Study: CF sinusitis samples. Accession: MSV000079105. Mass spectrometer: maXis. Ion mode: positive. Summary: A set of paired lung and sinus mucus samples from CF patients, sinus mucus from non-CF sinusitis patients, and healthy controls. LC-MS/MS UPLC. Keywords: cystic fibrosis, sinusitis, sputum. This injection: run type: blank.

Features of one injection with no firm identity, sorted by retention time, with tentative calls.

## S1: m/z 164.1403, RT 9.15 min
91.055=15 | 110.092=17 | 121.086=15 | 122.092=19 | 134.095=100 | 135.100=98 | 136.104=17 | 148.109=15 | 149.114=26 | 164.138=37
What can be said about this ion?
Losses from the precursor: C3H6 to 122.092. No confident formula. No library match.

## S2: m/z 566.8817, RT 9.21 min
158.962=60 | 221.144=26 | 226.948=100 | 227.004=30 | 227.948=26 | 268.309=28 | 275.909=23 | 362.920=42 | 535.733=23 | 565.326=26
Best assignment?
Likely inorganic or metal-containing ion.

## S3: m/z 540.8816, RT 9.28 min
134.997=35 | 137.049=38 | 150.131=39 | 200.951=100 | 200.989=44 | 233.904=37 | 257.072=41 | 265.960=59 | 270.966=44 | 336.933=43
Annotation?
Likely inorganic or metal-containing ion.

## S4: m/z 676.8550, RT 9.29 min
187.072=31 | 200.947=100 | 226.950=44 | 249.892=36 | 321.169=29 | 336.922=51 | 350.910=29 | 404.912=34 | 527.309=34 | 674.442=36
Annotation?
Likely inorganic or metal-containing ion.

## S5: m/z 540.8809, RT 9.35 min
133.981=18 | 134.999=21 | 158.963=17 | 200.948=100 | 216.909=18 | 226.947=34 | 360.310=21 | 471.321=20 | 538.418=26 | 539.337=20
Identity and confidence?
Ranked ion formulas (unconfirmed): C11H13BrCl2NaO14+ 0.70. Top candidate: [M+Na]+ of C11H13BrCl2O14. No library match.

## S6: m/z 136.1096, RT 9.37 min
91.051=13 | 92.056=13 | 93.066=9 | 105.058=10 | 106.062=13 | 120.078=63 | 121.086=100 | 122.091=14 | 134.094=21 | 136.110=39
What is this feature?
Losses from the precursor: C2H7N to 91.051. No confident formula. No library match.

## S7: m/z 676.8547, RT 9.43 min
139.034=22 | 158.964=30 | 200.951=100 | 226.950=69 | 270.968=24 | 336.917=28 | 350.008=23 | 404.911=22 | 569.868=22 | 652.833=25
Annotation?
Likely inorganic or metal-containing ion.

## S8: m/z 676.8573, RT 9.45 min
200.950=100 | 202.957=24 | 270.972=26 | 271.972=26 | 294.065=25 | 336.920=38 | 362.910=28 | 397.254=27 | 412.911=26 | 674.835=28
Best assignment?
Likely inorganic or metal-containing ion.

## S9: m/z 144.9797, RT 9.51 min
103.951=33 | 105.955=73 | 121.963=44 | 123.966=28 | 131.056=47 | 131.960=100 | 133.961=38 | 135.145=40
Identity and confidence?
Likely inorganic or metal-containing ion.

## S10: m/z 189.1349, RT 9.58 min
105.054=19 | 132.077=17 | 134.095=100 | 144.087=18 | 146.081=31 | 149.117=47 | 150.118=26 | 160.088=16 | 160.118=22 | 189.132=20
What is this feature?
No confident formula. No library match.

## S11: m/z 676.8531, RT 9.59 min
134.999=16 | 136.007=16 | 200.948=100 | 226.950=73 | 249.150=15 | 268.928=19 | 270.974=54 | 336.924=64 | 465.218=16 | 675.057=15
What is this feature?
Likely inorganic or metal-containing ion.

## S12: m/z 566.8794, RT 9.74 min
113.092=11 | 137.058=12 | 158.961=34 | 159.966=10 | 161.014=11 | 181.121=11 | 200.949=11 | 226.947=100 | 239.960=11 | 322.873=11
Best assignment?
Likely inorganic or metal-containing ion.

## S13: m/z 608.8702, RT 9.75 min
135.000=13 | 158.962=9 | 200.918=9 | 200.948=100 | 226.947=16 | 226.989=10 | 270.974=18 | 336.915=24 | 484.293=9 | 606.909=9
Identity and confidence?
Likely inorganic or metal-containing ion.

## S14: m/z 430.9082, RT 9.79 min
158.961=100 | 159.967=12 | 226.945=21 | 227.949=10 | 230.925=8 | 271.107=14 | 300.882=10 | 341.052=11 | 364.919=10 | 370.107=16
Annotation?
Likely inorganic or metal-containing ion.

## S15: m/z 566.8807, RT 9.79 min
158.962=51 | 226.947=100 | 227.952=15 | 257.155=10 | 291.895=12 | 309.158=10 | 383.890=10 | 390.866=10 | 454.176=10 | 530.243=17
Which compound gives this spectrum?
Likely inorganic or metal-containing ion.

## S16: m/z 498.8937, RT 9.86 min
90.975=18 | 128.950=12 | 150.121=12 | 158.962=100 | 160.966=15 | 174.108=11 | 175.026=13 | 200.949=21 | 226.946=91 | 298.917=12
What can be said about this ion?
Likely inorganic or metal-containing ion.

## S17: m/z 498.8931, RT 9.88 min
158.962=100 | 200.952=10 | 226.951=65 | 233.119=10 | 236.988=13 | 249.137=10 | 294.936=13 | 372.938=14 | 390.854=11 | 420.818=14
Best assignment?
Likely inorganic or metal-containing ion.

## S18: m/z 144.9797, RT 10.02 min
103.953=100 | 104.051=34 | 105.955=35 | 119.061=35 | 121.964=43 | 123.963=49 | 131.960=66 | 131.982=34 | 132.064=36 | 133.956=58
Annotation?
Likely inorganic or metal-containing ion.

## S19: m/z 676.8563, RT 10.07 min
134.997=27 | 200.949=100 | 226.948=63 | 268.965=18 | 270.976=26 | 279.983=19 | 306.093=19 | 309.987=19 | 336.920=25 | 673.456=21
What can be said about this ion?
Likely inorganic or metal-containing ion.

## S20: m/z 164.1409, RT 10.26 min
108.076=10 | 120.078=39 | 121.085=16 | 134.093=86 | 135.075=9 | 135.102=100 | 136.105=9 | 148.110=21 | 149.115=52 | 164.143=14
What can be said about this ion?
No confident formula. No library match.

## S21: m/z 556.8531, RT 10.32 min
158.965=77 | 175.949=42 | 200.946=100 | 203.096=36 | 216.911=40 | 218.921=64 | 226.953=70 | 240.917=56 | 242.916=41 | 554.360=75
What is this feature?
Likely inorganic or metal-containing ion.

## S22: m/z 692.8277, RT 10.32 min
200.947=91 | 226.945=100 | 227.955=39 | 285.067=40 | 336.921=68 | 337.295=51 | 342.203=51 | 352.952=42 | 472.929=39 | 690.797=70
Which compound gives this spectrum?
Likely inorganic or metal-containing ion.

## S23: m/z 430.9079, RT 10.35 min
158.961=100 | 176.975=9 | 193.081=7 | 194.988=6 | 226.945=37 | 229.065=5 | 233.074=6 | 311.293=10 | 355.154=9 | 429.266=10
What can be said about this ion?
Likely inorganic or metal-containing ion.

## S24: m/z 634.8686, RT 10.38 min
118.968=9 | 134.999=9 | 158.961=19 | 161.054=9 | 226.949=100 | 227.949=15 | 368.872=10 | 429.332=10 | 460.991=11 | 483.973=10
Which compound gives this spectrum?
Likely inorganic or metal-containing ion.

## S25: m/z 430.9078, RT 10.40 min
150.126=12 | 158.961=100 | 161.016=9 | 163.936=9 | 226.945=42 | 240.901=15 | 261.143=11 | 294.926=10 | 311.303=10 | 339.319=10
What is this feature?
Likely inorganic or metal-containing ion. This scan alone may not settle the call.

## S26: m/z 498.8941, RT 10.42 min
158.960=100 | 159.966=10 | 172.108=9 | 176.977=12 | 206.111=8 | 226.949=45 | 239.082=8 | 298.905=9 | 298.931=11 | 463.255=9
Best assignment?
Likely inorganic or metal-containing ion.

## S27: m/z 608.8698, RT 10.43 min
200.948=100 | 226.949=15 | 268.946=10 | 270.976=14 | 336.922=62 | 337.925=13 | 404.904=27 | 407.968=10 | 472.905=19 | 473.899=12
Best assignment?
Likely inorganic or metal-containing ion.

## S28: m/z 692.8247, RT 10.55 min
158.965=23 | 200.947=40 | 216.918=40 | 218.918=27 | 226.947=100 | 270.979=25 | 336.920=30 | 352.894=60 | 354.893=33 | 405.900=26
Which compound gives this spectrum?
Likely inorganic or metal-containing ion.

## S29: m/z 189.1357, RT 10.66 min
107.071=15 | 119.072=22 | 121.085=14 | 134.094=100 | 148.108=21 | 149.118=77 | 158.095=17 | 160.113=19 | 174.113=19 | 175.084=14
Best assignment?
No confident formula. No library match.

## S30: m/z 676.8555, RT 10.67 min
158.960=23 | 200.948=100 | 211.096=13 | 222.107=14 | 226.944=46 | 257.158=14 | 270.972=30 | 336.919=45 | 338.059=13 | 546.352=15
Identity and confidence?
Likely inorganic or metal-containing ion.

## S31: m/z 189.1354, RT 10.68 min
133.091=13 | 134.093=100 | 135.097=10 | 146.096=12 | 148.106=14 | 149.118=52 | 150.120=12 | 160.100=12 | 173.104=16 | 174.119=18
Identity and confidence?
No confident formula. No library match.

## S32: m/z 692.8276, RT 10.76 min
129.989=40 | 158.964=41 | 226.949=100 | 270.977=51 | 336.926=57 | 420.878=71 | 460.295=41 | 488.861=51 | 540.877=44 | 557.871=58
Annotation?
Likely inorganic or metal-containing ion.

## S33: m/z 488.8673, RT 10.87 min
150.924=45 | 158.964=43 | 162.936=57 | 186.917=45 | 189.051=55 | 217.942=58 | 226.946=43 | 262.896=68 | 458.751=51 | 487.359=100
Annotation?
Likely inorganic or metal-containing ion.

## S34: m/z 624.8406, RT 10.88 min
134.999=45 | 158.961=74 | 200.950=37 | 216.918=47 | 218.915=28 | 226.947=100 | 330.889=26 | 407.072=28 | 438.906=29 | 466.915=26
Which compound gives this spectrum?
Likely inorganic or metal-containing ion.
